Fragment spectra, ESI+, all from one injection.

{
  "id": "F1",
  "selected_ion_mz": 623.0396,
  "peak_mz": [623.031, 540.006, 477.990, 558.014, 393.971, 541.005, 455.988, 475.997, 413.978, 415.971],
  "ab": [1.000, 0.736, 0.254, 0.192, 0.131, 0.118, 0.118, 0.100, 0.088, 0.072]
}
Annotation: Reads as inorganic or metal-containing ion. This scan alone may not settle the call. Estimated probability 0.75. Observed at 2.7 min.

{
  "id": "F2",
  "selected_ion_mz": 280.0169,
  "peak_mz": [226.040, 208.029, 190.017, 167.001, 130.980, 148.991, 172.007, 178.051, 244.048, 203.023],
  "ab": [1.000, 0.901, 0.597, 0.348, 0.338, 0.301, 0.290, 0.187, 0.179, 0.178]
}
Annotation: Reads as metal adduct ion. This scan alone may not settle the call. Estimated probability 0.77. Observed at 1.9 min.

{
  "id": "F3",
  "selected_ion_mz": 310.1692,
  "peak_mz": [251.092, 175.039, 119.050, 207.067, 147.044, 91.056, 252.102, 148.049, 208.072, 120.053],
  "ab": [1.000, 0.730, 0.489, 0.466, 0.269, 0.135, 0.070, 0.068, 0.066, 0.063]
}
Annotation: [M]+ of C16H24NO5, probably Sinapine, COc1cc(C=CC(=O)OCC[N+](C)(C)C)cc(OC)c1O. This scan alone may not settle the call. Estimated probability 0.78. Observed at 2.8 min.
Structure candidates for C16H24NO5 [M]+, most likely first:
Sinapine, COc1cc(C=CC(=O)OCC[N+](C)(C)C)cc(OC)c1O, p=0.78
something else, p=0.22
Fragment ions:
119.050 C8H7O+
147.044 C9H7O2+ coumaroyl acylium
251.092 C13H15O5+ (piece *CCOC(=O)C=Cc1cc(OC)c(O)c(OC)c1)

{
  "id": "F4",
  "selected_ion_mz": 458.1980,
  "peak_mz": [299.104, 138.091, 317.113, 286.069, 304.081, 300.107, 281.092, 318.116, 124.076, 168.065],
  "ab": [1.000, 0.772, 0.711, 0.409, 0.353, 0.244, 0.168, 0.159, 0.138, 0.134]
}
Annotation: Tentative composition C23H28N3O7+. Estimated probability 0.82. Observed at 3.1 min.
Fragment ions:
124.076 C7H10NO+
138.091 C8H12NO+
168.065 C8H10NO3+
304.081 C15H14NO6+

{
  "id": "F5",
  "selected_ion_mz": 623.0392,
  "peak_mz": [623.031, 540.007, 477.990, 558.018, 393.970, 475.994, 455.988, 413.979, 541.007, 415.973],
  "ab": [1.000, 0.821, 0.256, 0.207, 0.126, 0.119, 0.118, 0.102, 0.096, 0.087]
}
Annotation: Reads as inorganic or metal-containing ion. This scan alone may not settle the call. Estimated probability 0.75. Observed at 3.2 min.

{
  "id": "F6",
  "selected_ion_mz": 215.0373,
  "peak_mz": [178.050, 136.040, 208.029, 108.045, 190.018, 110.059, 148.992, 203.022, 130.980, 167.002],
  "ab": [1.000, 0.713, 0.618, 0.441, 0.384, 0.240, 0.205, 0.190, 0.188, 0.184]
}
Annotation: Likely calcium adduct ion: CaC8H14NOCl+. Estimated probability 0.61. Observed at 1.8 min.

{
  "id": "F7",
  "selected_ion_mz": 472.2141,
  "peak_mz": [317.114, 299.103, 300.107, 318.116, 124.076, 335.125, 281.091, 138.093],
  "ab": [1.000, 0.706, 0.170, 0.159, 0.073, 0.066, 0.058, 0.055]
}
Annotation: Tentative composition C24H30N3O7+. Estimated probability 0.51. Observed at 3.2 min.
Fragment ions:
124.076 C7H10NO+

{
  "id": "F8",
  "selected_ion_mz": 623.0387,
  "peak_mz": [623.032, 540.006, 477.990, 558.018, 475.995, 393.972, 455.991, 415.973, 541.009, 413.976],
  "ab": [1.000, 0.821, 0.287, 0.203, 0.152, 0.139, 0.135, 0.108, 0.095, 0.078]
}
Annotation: Reads as inorganic or metal-containing ion. This scan alone may not settle the call. Estimated probability 0.74. Observed at 2.2 min.

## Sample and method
Organism or sample type: Homo sapiens
MS platform: maXis
Preparation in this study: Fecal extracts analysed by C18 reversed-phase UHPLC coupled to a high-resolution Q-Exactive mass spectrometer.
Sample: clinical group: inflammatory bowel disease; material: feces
Title: IBD Severity Part 2 Human Samples
